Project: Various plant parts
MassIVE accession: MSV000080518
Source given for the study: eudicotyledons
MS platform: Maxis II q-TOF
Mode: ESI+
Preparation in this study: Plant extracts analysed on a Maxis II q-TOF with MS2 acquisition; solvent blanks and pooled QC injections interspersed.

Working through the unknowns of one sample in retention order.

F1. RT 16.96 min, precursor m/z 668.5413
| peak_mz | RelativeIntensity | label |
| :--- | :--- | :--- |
| 109.1023 | 12 | C8H13+ |
| 135.0832 | 30 |  |
| 193.1253 | 22 |  |
| 261.2266 | 31 |  |
| 265.2606 | 14 |  |
| 277.2216 | 13 |  |
| 335.2638 | 55 |  |
| 339.2946 | 92 |  |
| 351.2599 | 22 |  |
| 493.3977 | 45 |  |
| 533.4305 | 100 |  |
| 534.4328 | 20 |  |
| 599.5121 | 23 |  |
| 617.5278 | 40 |  |
-> Tentative composition C39H74NO7+. This scan alone may not settle the call.

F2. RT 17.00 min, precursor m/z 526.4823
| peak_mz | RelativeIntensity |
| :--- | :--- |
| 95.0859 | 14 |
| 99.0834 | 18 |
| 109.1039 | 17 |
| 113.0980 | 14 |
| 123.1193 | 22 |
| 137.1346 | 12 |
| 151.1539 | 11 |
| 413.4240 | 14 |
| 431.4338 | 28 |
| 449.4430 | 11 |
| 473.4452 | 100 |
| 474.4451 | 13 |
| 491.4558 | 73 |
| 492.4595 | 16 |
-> Tentative composition C32H64NO4+. Some main peaks are unassigned, so the spectrum may be mixed.

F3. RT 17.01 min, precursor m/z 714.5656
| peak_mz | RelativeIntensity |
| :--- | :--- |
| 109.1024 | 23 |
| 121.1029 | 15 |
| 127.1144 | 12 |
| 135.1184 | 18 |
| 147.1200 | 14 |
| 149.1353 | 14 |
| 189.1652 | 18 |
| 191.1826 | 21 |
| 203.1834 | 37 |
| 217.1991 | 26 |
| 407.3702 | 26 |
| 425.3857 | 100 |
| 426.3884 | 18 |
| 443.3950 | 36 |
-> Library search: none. Formula: undetermined. By mass alone: 109.1024 C8H13+.

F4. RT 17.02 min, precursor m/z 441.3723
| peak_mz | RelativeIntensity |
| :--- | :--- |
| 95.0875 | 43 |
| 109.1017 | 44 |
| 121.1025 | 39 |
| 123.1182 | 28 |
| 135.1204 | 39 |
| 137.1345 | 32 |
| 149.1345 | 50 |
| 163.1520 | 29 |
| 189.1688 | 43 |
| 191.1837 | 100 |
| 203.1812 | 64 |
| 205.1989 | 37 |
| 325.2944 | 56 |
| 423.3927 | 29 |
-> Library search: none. Formula: undetermined. By mass alone: 109.1017 C8H13+.

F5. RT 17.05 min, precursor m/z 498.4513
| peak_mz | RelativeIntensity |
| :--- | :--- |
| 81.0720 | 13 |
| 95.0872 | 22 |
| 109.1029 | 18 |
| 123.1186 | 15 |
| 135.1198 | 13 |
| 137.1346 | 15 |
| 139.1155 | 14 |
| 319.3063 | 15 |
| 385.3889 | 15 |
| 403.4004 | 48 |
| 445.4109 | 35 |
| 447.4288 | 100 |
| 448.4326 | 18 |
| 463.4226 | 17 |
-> Ion formula C30H60NO4+; adduct and structure open.

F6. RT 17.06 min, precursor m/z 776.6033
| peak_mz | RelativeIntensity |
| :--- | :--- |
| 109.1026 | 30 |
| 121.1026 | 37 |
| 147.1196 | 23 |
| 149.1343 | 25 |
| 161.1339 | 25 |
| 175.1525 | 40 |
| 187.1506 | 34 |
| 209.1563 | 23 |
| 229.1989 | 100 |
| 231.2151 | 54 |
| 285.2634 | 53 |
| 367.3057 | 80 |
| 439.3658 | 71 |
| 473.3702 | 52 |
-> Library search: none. Formula: undetermined. By mass alone: 109.1026 C8H13+.

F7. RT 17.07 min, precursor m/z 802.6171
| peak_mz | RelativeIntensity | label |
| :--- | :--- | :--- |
| 107.0874 | 15 |  |
| 109.1035 | 17 |  |
| 119.0875 | 13 |  |
| 121.1043 | 13 |  |
| 125.0976 | 17 | C8H13O+ |
| 161.1344 | 11 |  |
| 191.1820 | 17 |  |
| 203.1846 | 21 |  |
| 229.1979 | 25 |  |
| 297.2639 | 13 |  |
| 325.2935 | 30 |  |
| 407.3744 | 35 |  |
| 441.3806 | 100 |  |
| 442.3831 | 21 |  |
-> Tentative composition C48H84NO8+.

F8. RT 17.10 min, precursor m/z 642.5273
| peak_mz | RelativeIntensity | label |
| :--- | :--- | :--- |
| 109.1033 | 12 |  |
| 149.0971 | 12 | C10H13O+ |
| 167.1112 | 17 |  |
| 243.2179 | 14 |  |
| 261.2265 | 19 |  |
| 263.2376 | 13 | C18H31O+ |
| 311.2631 | 100 |  |
| 312.2664 | 13 |  |
| 313.2770 | 47 |  |
| 335.2650 | 22 |  |
| 337.2792 | 74 |  |
| 465.3644 | 74 |  |
| 467.3825 | 19 |  |
| 573.4978 | 50 |  |
-> Tentative composition C37H72NO7+. This scan alone may not settle the call.

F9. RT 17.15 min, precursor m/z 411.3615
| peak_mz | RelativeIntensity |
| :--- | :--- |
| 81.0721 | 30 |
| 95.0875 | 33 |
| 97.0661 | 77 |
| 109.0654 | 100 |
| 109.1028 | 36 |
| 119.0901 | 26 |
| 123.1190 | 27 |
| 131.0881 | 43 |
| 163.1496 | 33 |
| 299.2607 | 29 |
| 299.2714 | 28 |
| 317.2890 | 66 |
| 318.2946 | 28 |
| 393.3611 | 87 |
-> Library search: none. Formula: undetermined. By mass alone: 109.1028 C8H13+.

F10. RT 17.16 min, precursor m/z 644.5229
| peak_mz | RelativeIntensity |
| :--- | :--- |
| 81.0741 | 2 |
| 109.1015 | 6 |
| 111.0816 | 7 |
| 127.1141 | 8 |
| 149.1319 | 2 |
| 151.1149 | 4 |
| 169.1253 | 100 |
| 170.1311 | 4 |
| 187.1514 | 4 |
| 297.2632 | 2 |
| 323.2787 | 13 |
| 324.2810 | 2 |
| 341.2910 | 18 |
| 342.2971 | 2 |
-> Ion formula C40H70NO5+; adduct and structure open. This scan alone may not settle the call. Some main peaks are unassigned, so the spectrum may be mixed.

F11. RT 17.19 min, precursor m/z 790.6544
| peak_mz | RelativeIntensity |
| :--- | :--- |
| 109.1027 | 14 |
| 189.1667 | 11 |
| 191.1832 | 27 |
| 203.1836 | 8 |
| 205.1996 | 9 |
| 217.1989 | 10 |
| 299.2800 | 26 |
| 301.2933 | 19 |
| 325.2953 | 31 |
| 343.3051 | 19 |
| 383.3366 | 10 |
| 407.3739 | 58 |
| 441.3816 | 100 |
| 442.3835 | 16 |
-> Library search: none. Formula: undetermined. By mass alone: 109.1027 C8H13+.

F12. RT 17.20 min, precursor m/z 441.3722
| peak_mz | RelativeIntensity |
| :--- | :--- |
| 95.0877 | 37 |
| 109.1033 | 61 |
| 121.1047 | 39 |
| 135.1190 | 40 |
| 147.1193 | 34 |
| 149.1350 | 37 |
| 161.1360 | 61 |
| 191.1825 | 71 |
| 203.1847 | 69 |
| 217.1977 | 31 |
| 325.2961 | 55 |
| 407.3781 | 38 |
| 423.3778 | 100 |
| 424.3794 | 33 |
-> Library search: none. Formula: undetermined.

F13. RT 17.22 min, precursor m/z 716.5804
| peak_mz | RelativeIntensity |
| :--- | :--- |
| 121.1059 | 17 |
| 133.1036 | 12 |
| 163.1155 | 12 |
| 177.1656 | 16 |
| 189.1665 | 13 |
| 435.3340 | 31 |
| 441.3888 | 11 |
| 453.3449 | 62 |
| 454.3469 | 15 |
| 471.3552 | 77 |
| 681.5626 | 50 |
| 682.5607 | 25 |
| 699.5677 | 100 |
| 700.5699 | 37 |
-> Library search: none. Formula: undetermined.

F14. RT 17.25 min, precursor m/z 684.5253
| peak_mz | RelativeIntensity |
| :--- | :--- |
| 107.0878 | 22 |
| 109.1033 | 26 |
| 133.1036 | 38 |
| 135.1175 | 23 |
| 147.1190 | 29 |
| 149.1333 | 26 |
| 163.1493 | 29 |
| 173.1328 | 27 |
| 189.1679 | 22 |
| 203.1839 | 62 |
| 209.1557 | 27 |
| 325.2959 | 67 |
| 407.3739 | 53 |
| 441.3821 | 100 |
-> Tentative composition C42H70NO6+. Some main peaks are unassigned, so the spectrum may be mixed.

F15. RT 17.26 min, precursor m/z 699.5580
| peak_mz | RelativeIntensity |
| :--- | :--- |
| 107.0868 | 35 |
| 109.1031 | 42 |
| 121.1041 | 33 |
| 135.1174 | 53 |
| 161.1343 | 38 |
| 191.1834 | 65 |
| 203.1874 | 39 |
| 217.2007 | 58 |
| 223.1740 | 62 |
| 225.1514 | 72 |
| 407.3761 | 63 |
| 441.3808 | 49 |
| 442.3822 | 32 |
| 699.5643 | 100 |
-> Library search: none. Formula: undetermined. By mass alone: 107.0868 C8H11+.
